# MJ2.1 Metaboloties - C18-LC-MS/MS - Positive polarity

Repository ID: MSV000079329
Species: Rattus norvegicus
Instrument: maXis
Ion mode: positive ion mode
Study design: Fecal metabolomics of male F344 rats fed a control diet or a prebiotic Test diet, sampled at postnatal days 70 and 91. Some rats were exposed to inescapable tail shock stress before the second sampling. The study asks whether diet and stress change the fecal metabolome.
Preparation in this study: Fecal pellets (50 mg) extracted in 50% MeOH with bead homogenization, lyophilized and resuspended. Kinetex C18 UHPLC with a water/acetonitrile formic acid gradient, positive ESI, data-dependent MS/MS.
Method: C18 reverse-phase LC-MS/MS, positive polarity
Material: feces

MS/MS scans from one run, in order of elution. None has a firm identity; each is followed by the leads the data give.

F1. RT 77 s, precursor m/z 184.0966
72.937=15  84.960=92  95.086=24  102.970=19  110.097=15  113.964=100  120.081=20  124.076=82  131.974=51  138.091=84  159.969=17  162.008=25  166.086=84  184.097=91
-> C9H14NO3+; most likely C9H13NO3 as [M+H]+. No structure assigned.

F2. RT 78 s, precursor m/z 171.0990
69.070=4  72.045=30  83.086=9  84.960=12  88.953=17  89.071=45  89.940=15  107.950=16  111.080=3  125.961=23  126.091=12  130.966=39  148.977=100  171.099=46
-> Ion formula C7H16NaO3+; adduct and structure open. This ion alone may not settle the call. Much of the strong signal is not assigned to this ion.

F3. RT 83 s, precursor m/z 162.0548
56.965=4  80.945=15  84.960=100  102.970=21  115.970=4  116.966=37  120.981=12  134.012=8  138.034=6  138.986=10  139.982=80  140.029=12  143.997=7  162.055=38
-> Probably not a sample metabolite as such: magnesium adduct ion, MgC3H12N3OS+. Confidence 0.56.

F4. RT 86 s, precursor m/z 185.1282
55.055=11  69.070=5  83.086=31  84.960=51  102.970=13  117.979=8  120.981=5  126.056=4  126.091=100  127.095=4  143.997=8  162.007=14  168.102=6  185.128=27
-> Tentative composition C9H17N2O2+. The call may need more than this one scan. Confidence 0.60.
Peak assignments: 185.128: C9H17N2O2+ precursor; 168.102: C9H14NO2+ (NH3 lost); 126.091: C7H12NO+ (C2H5NO lost); 83.086: C6H11+ (C3H6N2O2 lost); 69.070: C5H9+ (C4H8N2O2 lost); 55.055: C4H7+ (C5H10N2O2 lost)

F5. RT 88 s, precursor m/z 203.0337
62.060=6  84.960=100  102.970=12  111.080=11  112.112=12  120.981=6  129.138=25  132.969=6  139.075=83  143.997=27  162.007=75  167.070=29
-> Probably not a sample metabolite as such: calcium adduct ion, CaC5H11N2O4+. Confidence 0.55.

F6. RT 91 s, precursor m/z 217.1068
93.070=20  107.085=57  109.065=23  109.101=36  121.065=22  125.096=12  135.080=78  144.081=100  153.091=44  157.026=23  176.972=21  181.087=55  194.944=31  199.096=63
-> Tentative composition C10H17O5+. This ion alone may not settle the call. Confidence 0.77.
Peak assignments: 199.096: C10H15O4+ (H2O lost); 181.087: C10H13O3+ (2 H2O lost); 153.091: C9H13O2+ (CH2O2 + H2O lost); 135.080: C9H11O+ (CH6O4 lost); 125.096: C8H13O+ (C2H4O4 lost); 121.065: C8H9O+ (C2H8O4 lost); 109.101: C8H13+ (C2H4O5 lost); 109.065: C7H9O+ (C3H8O4 lost); 107.085: C8H11+ (C2H6O5 lost); 93.070: C7H9+ (C3H8O5 lost)

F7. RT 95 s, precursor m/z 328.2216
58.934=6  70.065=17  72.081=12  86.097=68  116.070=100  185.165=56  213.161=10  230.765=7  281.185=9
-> [M+H]+ of C16H29N3O4; a weak lead is Leu-Val-Pro, CC(C)CC(N)C(=O)NC(C(=O)N1CCCC1C(=O)O)C(C)C or something close to it. Confidence 0.52.
Peak assignments: 281.185: C15H25N2O3+ (CH5NO lost); 185.165: C10H21N2O+ (C6H9NO3 lost); 116.070: C5H10NO2+; 86.097: C5H12N+; 72.081: C4H10N+; 70.065: C4H8N+
Possible structures for C16H29N3O4 [M+H]+ (probability): Ile-Val-Pro, CCC(C)C(N)C(=O)NC(C(=O)N1CCCC1C(=O)O)C(C)C, p=10%; Val-Ile-Pro, CCC(C)C(NC(=O)C(N)C(C)C)C(=O)N1CCCC1C(=O)O, p=8%; Leu-Val-Pro, CC(C)CC(N)C(=O)NC(C(=O)N1CCCC1C(=O)O)C(C)C, p=6%; Val-Leu-Pro, CC(C)CC(NC(=O)C(N)C(C)C)C(=O)N1CCCC1C(=O)O, p=4%; something else, p=72%

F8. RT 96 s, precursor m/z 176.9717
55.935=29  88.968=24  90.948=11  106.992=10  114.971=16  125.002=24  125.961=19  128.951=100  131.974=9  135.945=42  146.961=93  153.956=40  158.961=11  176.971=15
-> Reads as inorganic or metal-containing ion. Confidence 0.80.

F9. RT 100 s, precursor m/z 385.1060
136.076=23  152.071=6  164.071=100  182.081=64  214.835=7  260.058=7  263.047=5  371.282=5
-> Ranked ion formulas (unconfirmed): C16H21N2O7S+, score 0.74. Top candidate: [M+H]+ of C16H20N2O7S. Assuming C16H21N2O7S+: fragment formulas: 263.047 C12H11N2O3S+, 260.058 C10H14NO5S+, 182.081 C9H12NO3+, 164.071 C9H10NO2+, 152.071 C8H10NO2+, 136.076 C8H10NO+.

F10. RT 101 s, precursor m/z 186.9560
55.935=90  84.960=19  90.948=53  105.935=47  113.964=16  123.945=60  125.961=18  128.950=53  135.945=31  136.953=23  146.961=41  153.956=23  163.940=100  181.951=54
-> Reads as inorganic or metal-containing ion. Confidence 0.80.

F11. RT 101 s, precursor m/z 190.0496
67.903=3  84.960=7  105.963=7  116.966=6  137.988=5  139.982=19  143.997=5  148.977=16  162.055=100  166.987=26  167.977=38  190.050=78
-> Tentatively Kynurenic acid, O=C(O)c1cc(=O)c2ccccc2[nH]1 (C10H7NO3, [M+H]+). Confidence 0.53.
Peak assignments: 190.050: C10H8NO3+ precursor; 162.055: C9H8NO2+ (CO lost)
Possible structures for C10H7NO3 [M+H]+ (probability): Kynurenic acid, O=C(O)c1cc(=O)c2ccccc2[nH]1, p=53%; something else, p=47%

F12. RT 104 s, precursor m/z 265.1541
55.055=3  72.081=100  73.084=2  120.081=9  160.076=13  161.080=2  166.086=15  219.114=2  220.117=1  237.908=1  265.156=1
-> [M+H]+ of C14H20N2O3; probably Valylphenylalanine, CC(C)C(N)C(=O)NC(Cc1ccccc1)C(=O)O or a near isomer. Confidence 0.85.
Peak assignments: 265.156: C14H21N2O3+ precursor; 166.086: C9H12NO2+ (C5H9NO lost); 160.076: C10H10NO+ (C4H11NO2 lost); 120.081: C8H10N+ (C6H11NO3 lost); 72.081: C4H10N+ (C10H11NO3 lost)
Possible structures for C14H20N2O3 [M+H]+ (probability): Valylphenylalanine, CC(C)C(N)C(=O)NC(Cc1ccccc1)C(=O)O, p=48%; something else, p=52%

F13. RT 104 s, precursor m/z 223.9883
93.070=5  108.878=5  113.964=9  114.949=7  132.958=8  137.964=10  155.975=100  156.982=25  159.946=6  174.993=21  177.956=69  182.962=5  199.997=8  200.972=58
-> Reads as inorganic or metal-containing ion. Confidence 0.80.

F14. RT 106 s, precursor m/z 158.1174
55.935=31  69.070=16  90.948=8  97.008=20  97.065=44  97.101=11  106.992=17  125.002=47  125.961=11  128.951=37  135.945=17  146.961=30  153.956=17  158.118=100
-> Ion formula C8H16NO2+; adduct and structure open. Much of the strong signal is not assigned to this ion.

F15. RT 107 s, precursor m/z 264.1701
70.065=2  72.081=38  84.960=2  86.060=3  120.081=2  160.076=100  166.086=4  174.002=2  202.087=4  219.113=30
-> C14H22N3O2+; most likely C14H18N2O2 as [M+NH4]+. No structure assigned. Confidence 0.71.
Peak assignments: 219.113: C12H15N2O2+ (C2H7N lost); 160.076: C10H10NO+ (C4H12N2O lost); 72.081: C4H10N+ (C10H12N2O2 lost)
Possible structures for C14H18N2O2 [M+NH4]+ (probability): 4-AcO-DMT, CC(=O)Oc1cccc2[nH]cc(CCN(C)C)c12, p=6%; N-[2-(5-hydroxy-1H-indol-3-yl)ethyl]-2-methylpropanamide, CC(C)C(=O)NCCc1c[nH]c2ccc(O)cc12, p=4%; something else, p=90%

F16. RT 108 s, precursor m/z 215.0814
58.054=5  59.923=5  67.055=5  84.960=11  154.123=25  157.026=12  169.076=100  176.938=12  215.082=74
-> Tentative composition C12H11N2O2+. Confidence 0.60.
Peak assignments: 215.082: C12H11N2O2+ precursor; 169.076: C11H9N2+ (CH2O2 lost); 67.055: C5H7+ (C7H4N2O2 lost)
Possible structures for C12H10N2O2 [M+H]+ (probability): 4,9-dihydro-3H-pyrido[3,4-b]indole-3-carboxylic acid, O=C(O)C1Cc2c([nH]c3ccccc23)C=N1, p=35%; something else, p=65%

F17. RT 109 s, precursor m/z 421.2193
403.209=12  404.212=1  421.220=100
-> C21H34NaO7+; most likely C21H34O7 as [M+Na]+. No structure assigned. Confidence 0.98.
Peak assignments: 421.220: C21H34NaO7+ precursor; 403.209: C21H32NaO6+ (H2O lost)

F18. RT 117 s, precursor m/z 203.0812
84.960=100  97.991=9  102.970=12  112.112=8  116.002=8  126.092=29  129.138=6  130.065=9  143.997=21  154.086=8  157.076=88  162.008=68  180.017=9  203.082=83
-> Probably not a sample metabolite as such: calcium adduct ion, CaC5H15N4O2+. Confidence 0.64.

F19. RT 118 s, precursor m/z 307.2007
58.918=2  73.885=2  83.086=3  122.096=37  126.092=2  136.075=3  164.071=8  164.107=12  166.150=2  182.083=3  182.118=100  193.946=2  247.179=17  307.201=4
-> C17H27N2O3+; most likely C17H26N2O3 as [M+H]+. No structure assigned. Confidence 0.79.
Peak assignments: 307.201: C17H27N2O3+ precursor; 247.179: C15H23N2O+ (C2H4O2 lost); 182.118: C10H16NO2+ (C7H11NO lost); 164.107: C10H14NO+ (C7H13NO2 lost); 164.071: C9H10NO2+ (C8H17NO lost); 122.096: C8H12N+ (C9H15NO3 lost)

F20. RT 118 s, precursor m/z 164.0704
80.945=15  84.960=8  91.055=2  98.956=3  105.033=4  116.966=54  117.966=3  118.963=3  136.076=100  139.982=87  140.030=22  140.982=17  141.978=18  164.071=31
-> Tentative composition C9H10NO2+. The call may need more than this one scan. Much of the strong signal is not assigned to this ion.

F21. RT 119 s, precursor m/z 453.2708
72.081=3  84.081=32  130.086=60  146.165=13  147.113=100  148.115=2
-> By mass alone: 147.113 C6H15N2O2+, 146.165 C7H20N3+, 130.086 C6H12NO2+, 84.081 C5H10N+. Possible markers: 84.081 (lysine or pipecolate immonium). Ranked ion formulas (unconfirmed): C22H37N4O6+, score 0.34.

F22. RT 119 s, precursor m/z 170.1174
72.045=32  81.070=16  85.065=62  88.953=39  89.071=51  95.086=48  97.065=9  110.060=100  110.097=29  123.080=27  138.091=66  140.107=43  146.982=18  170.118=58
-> C9H16NO2+; most likely C9H15NO2 as [M+H]+. No structure assigned. Confidence 0.81.
Peak assignments: 170.118: C9H16NO2+ precursor; 140.107: C8H14NO+ (CH2O lost); 138.091: C8H12NO+ (CH4O lost); 123.080: C8H11O+ (CH5NO lost); 110.097: C7H12N+ (C2H4O2 lost); 110.060: C6H8NO+ (C3H8O lost); 97.065: C6H9O+ (C3H7NO lost); 95.086: C7H11+ (C2H5NO2 lost); 85.065: C5H9O+ (C4H7NO lost); 81.070: C6H9+ (C3H7NO2 lost); 72.045: C3H6NO+ (C6H10O lost)

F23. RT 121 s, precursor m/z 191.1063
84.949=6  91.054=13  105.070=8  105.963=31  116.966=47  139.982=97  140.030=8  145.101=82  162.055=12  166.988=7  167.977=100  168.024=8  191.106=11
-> Tentative composition C12H15O2+. The call may need more than this one scan. Much of the strong signal is not assigned to this ion.

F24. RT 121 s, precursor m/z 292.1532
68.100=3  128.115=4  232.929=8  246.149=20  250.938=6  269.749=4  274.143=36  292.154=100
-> Tentative composition C16H22NO4+. A better scan would help confirm this. Confidence 0.81.
Peak assignments: 292.154: C16H22NO4+ precursor; 274.143: C16H20NO3+ (H2O lost); 246.149: C15H20NO2+ (CH2O2 lost)
Possible structures for C16H21NO4 [M+H]+ (probability): O=C1CC2CC3C(=O)C4(O)N5CCCC13C4(C2)C(O)CC5, p=15%; O=C1C=C2C(O)(CCCN3CCC4=CCC(O)CC423)CO1, p=3%; something else, p=82%

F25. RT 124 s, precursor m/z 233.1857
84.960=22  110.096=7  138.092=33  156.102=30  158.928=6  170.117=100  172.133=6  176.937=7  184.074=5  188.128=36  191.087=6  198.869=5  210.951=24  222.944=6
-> C11H25N2O3+; most likely C11H21NO3 as [M+NH4]+. No structure assigned. Confidence 0.79.
Peak assignments: 188.128: C9H18NO3+ (C2H7N lost); 172.133: C9H18NO2+ (C2H7NO lost); 170.117: C9H16NO2+ (C2H9NO lost); 156.102: C8H14NO2+ (C3H11NO lost); 138.092: C8H12NO+ (C3H13NO2 lost); 110.096: C7H12N+ (C4H13NO3 lost)

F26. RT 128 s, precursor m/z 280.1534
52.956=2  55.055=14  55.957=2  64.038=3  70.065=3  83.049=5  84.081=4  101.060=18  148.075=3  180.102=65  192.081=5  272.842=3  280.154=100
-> Tentative composition C15H22NO4+. Confidence 0.74.
Peak assignments: 280.154: C15H22NO4+ precursor; 192.081: C14H10N+ (CH12O4 lost); 180.102: C10H14NO2+ (C5H8O2 lost); 148.075: C9H10NO+ (C6H12O3 lost); 101.060: C5H9O2+ (C10H13NO2 lost); 84.081: C5H10N+ (C10H12O4 lost); 83.049: C5H7O+ (C10H15NO3 lost); 70.065: C4H8N+; 55.055: C4H7+

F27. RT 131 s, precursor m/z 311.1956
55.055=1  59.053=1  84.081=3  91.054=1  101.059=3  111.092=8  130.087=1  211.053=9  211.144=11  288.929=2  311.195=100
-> By mass alone: 130.087 C6H12NO2+, 111.092 C6H11N2+, 91.054 C7H7+, 84.081 C5H10N+, 55.055 C4H7+. Possible markers: 84.081 (lysine or pipecolate immonium).

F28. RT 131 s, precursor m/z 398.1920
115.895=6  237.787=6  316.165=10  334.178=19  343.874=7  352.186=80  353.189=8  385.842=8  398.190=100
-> Tentative composition C18H28N3O7+. A better scan would help confirm this. Confidence 0.71.
Peak assignments: 398.190: C18H28N3O7+ precursor; 352.186: C17H26N3O5+ (CH2O2 lost); 316.165: C17H22N3O3+ (CH6O4 lost)

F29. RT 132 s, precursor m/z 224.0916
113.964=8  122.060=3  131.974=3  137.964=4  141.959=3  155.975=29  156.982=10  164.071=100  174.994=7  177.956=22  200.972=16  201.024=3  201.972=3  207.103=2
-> C11H14NO4+; most likely C11H13NO4 as [M+H]+. No structure assigned. Confidence 0.76.
Peak assignments: 164.071: C9H10NO2+ (C2H4O2 lost)
